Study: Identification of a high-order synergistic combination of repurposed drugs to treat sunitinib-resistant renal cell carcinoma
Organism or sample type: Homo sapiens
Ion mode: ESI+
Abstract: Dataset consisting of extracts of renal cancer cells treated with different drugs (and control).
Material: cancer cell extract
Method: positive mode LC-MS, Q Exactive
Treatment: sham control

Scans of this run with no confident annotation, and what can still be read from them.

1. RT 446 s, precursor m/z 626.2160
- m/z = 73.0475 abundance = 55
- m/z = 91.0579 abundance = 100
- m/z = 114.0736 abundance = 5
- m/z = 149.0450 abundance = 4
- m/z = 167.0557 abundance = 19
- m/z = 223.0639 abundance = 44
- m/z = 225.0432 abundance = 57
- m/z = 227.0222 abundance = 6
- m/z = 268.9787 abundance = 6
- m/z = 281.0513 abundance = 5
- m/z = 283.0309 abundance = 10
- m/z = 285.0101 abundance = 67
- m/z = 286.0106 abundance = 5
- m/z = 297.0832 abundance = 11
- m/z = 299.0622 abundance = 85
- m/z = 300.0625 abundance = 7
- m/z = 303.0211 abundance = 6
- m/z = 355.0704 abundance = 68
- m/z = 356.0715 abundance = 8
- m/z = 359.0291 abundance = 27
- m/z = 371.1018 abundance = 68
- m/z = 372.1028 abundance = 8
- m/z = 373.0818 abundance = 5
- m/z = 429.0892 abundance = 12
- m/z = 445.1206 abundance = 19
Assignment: Reads as siloxane background ion.

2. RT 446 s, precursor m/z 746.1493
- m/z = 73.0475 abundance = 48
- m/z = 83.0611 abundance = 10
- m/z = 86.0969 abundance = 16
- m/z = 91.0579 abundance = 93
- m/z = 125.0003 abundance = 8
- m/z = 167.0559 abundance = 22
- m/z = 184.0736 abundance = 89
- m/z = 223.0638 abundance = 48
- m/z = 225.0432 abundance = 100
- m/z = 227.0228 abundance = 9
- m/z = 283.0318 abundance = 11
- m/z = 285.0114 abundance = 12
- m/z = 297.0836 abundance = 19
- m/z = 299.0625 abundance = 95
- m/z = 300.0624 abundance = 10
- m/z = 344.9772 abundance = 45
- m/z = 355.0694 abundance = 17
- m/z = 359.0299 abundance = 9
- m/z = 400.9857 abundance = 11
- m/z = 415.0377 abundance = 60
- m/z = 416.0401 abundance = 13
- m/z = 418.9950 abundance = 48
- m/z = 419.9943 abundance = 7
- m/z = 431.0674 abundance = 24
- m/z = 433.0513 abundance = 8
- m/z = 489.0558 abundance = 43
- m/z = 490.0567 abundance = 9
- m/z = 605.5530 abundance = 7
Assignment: Reads as siloxane background ion.

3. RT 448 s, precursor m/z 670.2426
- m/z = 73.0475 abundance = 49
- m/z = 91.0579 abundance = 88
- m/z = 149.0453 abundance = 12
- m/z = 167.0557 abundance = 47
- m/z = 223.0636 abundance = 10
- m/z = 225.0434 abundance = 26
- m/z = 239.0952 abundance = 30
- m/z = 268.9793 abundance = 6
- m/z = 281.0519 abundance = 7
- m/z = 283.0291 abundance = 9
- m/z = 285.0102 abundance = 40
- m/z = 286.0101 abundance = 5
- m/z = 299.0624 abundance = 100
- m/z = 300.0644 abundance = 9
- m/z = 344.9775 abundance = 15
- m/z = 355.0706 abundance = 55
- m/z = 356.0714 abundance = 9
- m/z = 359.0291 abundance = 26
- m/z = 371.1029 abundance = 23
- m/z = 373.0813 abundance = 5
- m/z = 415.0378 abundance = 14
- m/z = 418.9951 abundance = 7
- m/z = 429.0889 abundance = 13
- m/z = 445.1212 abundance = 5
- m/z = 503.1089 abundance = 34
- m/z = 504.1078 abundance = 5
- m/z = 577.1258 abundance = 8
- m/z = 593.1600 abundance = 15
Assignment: Reads as siloxane background ion.

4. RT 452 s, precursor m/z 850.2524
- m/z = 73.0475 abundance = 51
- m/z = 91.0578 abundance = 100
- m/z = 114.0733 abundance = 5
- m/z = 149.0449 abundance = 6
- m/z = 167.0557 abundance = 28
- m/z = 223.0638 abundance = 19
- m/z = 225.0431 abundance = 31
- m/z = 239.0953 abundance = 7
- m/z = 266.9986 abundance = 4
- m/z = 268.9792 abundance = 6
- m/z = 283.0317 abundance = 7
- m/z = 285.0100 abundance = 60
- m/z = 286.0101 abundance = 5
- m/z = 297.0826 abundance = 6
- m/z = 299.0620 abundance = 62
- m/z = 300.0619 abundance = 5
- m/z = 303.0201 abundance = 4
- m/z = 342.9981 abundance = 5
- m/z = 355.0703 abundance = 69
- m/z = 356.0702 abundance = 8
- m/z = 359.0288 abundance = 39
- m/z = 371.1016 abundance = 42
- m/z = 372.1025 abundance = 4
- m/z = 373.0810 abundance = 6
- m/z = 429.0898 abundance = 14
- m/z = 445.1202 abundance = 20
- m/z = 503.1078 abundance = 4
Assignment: Reads as siloxane background ion.

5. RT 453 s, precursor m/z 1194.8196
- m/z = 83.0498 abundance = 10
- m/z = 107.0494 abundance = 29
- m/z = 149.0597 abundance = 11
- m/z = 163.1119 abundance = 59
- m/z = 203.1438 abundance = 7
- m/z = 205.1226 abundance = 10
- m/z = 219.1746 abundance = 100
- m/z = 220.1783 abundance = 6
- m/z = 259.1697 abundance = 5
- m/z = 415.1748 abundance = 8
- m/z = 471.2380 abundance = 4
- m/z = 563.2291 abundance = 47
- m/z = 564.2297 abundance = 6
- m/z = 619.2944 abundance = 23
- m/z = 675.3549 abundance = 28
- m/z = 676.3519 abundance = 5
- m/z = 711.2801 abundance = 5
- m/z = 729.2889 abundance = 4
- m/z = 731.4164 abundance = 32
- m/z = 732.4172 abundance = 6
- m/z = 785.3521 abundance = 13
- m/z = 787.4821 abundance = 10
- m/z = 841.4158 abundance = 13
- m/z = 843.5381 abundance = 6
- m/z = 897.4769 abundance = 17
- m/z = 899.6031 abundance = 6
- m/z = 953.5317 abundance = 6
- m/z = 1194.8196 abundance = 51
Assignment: [M+NH4]+ of C73H108O12, probably Antioxidant 1010, CC(C)(C)c1cc(CCC(=O)OCC(COC(=O)CCc2cc(C(C)(C)C)c(O)c(C(C)(C)C)c2)(COC(=O)CCc2cc(C(C)(C)C)c(O)c(C(C)(C)C)c2)COC(=O)CCc2cc(C(C)(C)C)c(O)c(C(C)(C)C)c2)cc(C(C)(C)C)c1O.
Assigned peaks: 83.0498 = C5H7O+ | 107.0494 = C7H7O+ hydroxybenzyl | 149.0597 = C9H9O2+ | 163.1119 = C11H15O+ | 203.1438 = C14H19O+ | 205.1226 = C13H17O2+ | 219.1746 = C15H23O+ from *Cc1cc(C(C)(C)C)c(O)c(C(C)(C)C)c1 | 259.1697 = C17H23O2+ | 675.3549 = C40H51O9+ | 676.3519 = C39H50NO9+ | 729.2889 = C41H45O12+ | 731.4164 = C44H59O9+ | 785.3521 = C45H53O12+ | 787.4821 = C48H67O9+ | 841.4158 = C49H61O12+ | 843.5381 = C52H75O9+ | 897.4769 = C53H69O12+ | 899.6031 = C56H83O9+ | 1194.8196 = C73H112NO12+ (precursor)
Possible structures for C73H108O12 [M+NH4]+ (probability): Antioxidant 1010, CC(C)(C)c1cc(CCC(=O)OCC(COC(=O)CCc2cc(C(C)(C)C)c(O)c(C(C)(C)C)c2)(COC(=O)CCc2cc(C(C)(C)C)c(O)c(C(C)(C)C)c2)COC(=O)CCc2cc(C(C)(C)C)c(O)c(C(C)(C)C)c2)cc(C(C)(C)C)c1O: 0.84 | other: 0.16

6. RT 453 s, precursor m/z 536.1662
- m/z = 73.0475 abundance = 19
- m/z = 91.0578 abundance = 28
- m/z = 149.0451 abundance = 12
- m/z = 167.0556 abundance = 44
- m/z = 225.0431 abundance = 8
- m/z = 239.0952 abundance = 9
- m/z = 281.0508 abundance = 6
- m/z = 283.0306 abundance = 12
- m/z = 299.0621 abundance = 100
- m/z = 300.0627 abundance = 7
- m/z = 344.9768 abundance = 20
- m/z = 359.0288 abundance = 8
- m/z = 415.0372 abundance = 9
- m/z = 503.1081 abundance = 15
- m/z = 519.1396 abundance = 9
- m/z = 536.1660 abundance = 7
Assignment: Reads as siloxane background ion.

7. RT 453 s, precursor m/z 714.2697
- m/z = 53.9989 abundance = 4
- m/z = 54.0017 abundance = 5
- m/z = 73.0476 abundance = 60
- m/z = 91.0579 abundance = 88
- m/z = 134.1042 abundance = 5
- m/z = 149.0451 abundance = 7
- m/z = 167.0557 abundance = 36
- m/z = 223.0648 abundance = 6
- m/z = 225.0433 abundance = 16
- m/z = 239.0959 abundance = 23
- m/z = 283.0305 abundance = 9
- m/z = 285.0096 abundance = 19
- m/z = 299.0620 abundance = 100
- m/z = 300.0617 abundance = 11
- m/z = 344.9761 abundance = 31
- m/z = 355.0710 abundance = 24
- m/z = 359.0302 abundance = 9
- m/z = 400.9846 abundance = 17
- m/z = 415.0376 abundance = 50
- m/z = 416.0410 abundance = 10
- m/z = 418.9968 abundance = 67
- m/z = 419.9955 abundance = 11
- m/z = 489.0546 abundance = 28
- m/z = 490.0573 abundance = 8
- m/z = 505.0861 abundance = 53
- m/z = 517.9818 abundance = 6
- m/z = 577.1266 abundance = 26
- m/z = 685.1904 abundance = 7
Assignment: Reads as siloxane background ion.

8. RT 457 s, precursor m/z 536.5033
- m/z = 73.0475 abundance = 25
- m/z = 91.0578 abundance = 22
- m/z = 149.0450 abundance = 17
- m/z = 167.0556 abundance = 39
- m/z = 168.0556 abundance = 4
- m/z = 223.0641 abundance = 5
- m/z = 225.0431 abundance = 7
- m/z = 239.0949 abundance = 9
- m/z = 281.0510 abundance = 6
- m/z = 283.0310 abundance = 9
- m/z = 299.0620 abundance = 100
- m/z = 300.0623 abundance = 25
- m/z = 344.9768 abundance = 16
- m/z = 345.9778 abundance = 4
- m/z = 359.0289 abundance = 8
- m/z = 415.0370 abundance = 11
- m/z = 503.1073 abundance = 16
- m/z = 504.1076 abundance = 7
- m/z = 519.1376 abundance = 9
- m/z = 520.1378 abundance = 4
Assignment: Reads as siloxane background ion.

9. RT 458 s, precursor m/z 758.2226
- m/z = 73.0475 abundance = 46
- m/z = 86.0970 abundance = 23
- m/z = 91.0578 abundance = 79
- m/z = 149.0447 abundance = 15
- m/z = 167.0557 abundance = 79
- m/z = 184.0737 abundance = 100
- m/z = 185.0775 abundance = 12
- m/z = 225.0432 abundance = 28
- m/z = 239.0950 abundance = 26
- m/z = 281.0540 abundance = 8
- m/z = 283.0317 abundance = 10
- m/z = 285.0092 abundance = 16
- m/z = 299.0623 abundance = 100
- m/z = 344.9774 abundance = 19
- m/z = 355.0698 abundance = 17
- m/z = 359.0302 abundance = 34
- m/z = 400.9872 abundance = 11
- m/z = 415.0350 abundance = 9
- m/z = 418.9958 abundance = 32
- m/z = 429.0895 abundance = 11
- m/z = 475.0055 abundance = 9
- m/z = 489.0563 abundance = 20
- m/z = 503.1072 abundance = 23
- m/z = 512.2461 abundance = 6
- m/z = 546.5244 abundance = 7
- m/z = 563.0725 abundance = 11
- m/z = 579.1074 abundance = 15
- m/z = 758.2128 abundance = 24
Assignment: Reads as siloxane background ion.

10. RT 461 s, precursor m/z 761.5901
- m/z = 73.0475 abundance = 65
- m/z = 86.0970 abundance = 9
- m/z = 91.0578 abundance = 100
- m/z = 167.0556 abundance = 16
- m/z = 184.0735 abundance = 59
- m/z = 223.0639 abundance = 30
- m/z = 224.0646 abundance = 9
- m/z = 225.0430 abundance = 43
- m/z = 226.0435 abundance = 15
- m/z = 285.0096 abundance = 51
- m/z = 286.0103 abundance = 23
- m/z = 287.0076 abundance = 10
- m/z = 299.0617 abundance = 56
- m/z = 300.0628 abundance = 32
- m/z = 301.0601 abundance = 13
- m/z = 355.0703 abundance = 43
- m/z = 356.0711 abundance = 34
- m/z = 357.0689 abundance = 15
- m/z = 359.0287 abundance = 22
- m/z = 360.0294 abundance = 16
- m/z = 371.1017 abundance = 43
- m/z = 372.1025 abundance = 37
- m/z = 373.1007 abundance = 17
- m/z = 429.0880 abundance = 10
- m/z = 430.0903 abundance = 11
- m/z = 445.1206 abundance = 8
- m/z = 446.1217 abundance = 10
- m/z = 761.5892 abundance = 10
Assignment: Ion formula C42H83NO8P+; adduct and structure open. What was isolated is the M+1 isotope of that ion.

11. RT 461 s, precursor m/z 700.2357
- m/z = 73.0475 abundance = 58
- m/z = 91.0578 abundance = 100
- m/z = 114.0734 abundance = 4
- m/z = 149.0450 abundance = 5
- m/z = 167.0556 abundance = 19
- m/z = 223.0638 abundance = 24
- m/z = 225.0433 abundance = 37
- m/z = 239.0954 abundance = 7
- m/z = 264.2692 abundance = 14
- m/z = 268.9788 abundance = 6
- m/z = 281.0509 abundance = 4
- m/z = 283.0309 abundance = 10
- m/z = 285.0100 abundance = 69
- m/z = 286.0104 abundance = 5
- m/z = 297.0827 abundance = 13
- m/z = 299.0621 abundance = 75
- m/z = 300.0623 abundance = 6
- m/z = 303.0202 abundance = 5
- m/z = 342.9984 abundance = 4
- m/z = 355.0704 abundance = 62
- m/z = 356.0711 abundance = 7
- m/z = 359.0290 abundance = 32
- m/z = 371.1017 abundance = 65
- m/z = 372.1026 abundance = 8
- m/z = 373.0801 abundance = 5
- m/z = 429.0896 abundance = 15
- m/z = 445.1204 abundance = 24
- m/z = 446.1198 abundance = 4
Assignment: Reads as siloxane background ion.

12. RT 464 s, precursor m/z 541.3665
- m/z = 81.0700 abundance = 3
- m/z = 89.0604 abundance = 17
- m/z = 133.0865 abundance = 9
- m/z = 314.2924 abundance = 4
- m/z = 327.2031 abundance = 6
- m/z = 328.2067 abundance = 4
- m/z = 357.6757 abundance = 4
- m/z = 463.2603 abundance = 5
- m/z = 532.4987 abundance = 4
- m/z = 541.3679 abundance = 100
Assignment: C32H54KO4+; most likely C32H54O4 as [M+K]+. No structure assigned. Another ion of the same compound would help confirm this.
Assigned peaks: 81.0700 = C6H9+ | 541.3679 = C32H54KO4+ (precursor)

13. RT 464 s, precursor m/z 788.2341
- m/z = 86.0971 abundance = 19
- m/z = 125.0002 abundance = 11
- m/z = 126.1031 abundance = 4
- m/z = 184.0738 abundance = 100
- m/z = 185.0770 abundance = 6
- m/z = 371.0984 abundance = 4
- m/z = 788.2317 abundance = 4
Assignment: Reads as siloxane background ion. This scan alone may not settle the call.

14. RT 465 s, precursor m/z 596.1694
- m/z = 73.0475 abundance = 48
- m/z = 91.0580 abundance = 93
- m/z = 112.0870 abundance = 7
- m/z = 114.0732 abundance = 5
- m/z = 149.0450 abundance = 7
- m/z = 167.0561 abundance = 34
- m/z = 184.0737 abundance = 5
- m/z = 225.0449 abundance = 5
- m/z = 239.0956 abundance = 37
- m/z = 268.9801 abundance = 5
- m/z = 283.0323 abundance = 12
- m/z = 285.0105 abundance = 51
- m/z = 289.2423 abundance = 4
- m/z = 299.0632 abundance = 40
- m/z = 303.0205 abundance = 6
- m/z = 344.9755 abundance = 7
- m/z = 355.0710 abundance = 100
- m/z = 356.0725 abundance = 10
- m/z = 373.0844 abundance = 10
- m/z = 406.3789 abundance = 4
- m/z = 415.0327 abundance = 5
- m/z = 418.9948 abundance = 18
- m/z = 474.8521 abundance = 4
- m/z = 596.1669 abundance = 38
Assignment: Reads as siloxane background ion.

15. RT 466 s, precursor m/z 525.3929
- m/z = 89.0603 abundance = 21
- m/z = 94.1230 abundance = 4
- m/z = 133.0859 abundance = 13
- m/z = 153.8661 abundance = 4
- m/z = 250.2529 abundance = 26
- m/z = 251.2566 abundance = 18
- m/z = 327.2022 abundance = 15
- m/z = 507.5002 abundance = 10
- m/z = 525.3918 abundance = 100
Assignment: Ion formula C32H54NaO4+; adduct and structure open. Another ion of the same compound would help confirm this.
